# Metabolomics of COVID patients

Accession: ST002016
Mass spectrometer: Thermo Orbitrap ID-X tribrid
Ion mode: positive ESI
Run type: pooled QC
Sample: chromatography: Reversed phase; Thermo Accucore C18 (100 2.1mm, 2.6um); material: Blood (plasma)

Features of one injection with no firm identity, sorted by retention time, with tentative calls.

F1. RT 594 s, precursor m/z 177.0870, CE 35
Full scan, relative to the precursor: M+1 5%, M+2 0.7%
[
(102.055,100) C4H8NO2+ from *CCNCC(=O)O;
(56.050,98) C3H6N+ loss of C3H7NO4;
(104.911,5);
(169.994,5)
]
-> Likely Ethylenediaminediacetic acid, O=C(O)CNCCNCC(=O)O (C6H12N2O4, [M+H]+). Class: Carboxylic acids and derivatives.
Candidates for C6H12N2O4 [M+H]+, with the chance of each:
  0.80 Ethylenediaminediacetic acid, O=C(O)CNCCNCC(=O)O
  0.20 not listed

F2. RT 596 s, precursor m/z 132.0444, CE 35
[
(132.044,100) precursor;
(95.049,48);
(104.049,41) C7H6N+ loss of CO;
(77.039,39) C6H5+ loss of C2HNO;
(105.033,22) C7H5O+ loss of HCN;
(122.095,20);
(127.831,19)
]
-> Ion formula C8H6NO+; adduct and structure open.

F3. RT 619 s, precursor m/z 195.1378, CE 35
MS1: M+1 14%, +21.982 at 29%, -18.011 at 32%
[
(107.086,100) C8H11+ loss of C4H8O2;
(93.070,95) C7H9+ loss of C5H10O2;
(134.959,84);
(84.960,84);
(81.070,69) C6H9+ loss of C6H10O2;
(121.101,67) C9H13+ loss of C3H6O2;
(95.086,56) C7H11+ loss of C5H8O2;
(55.054,55) C4H7+ loss of C8H12O2;
(67.054,52) C5H7+ loss of C7H12O2;
(135.117,52) C10H15+ loss of C2H4O2;
(109.101,50) C8H13+ loss of C4H6O2;
(79.054,48) C6H7+ loss of C6H12O2;
(137.096,47) C9H13O+ loss of C3H6O;
(104.948,44);
(95.049,44) C6H7O+ loss of C6H12O;
(91.054,40) C7H7+ loss of C5H12O2;
(163.060,38);
(149.045,37);
(69.070,36) C5H9+ loss of C7H10O2;
(111.080,34) C7H11O+ loss of C5H8O;
(57.070,33) C4H9+ loss of C8H10O2;
(58.943,31);
(102.968,28);
(109.065,27) C7H9O+ loss of C5H10O;
(83.086,26) C6H11+ loss of C6H8O2;
(57.034,26) C3H5O+ loss of C9H14O;
(149.132,25) C11H17+ loss of CH2O2;
(119.086,25) C9H11+ loss of C3H8O2;
(76.953,24);
(195.138,23) precursor;
(177.127,22) C12H17O+ loss of H2O;
(135.081,21) C9H11O+ loss of C3H8O;
(55.018,20) C3H3O+ loss of C9H16O;
(143.940,20);
(167.054,19);
(121.065,19) C8H9O+ loss of C4H10O
]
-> Likely formula C12H18O2 ([M+H]+, ion C12H19O2+).
Candidates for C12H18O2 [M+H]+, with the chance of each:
  0.12 C=C(C)C1CC=C(C)C(OC(C)=O)C1
  0.04 2,9-dimethyldeca-2,8-dienedial, CC(C=O)=CCCCCC=C(C)C=O
  0.84 not listed

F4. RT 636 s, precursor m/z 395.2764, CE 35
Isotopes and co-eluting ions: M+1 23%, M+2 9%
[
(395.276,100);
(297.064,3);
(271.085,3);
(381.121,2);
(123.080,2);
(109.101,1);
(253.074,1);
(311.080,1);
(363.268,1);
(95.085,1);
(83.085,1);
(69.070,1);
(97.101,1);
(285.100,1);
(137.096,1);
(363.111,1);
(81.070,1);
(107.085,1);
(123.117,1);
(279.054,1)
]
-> Ion formula C21H40NaO5+; adduct and structure open. This ion alone may not settle the call.

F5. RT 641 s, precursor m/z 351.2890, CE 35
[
(109.101,100) C8H13+;
(319.225,71);
(95.086,49) C7H11+;
(351.287,31) precursor;
(107.085,31) C8H11+;
(123.117,30) C9H15+;
(81.070,30) C6H9+;
(69.070,29) C5H9+;
(60.081,27);
(121.101,24) C9H13+;
(83.086,23) C6H11+;
(67.054,21) C5H7+;
(123.080,21) C8H11O+;
(85.065,18) C5H9O+;
(151.148,16) C11H19+;
(93.070,15) C7H9+;
(149.132,12) C11H17+;
(191.179,11) C14H23+ loss of C8H16O3;
(97.101,11) C7H13+;
(137.133,10) C10H17+;
(304.969,9);
(73.889,9);
(71.086,9) C5H11+;
(147.117,9) C11H15+;
(111.081,8) C7H11O+;
(308.900,8);
(133.065,8) C9H9O+;
(137.096,8) C9H13O+;
(125.095,8) C8H13O+;
(120.948,8);
(91.092,8);
(319.188,8);
(137.161,7)
]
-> Best ion formula, uncertain: C22H39O3+.

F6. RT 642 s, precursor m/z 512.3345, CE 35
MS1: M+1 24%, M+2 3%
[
(184.073,100) C5H15NO4P+;
(104.107,75) C5H14NO+;
(512.335,57) precursor;
(86.097,18) C5H12N+;
(125.000,8) C2H6O4P+;
(494.324,8) C24H49NO7P+ loss of H2O;
(311.258,2)
]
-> A weak lead: LPC 16:0;O, C24H50NO8P, [M+H]+.

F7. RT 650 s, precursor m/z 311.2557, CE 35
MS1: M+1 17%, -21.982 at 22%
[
(311.256,100) precursor;
(109.101,4) C8H13+;
(95.086,3) C7H11+;
(69.070,3) C5H9+;
(81.070,3) C6H9+;
(123.117,2) C9H15+ loss of C8H21NaO3;
(181.083,2);
(83.086,2) C6H11+;
(123.041,1);
(107.085,1) C8H11+;
(121.101,1) C9H13+ loss of C8H23NaO3;
(97.101,1) C7H13+;
(137.133,1) C10H17+ loss of C7H19NaO3;
(93.070,1) C7H9+;
(71.086,1) C5H11+;
(149.132,1) C11H17+ loss of C6H19NaO3;
(123.081,1);
(67.054,1) C5H7+;
(84.960,1);
(125.096,1) C8H13O+ loss of C9H23NaO2;
(91.058,1);
(93.037,1);
(119.086,1);
(225.042,1);
(237.111,1);
(133.101,1);
(61.042,1);
(209.117,1);
(97.065,1) C6H9O+;
(184.991,1)
]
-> Likely formula C17H36O3 ([M+Na]+, ion C17H36NaO3+). This ion alone may not settle the call.

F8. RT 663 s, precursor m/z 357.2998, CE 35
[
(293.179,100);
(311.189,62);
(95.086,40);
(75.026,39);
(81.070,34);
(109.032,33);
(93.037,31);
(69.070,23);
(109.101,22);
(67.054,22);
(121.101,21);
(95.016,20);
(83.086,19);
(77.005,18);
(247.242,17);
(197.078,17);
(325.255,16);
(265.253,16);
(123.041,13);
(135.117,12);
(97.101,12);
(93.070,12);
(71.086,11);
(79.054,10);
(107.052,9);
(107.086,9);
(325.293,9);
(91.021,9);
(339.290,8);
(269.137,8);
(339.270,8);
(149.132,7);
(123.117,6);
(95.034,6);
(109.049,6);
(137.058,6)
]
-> Ion formula C21H41O4+; adduct and structure open. Some main peaks are unassigned, so the spectrum may be mixed. The spectrum may be mixed.
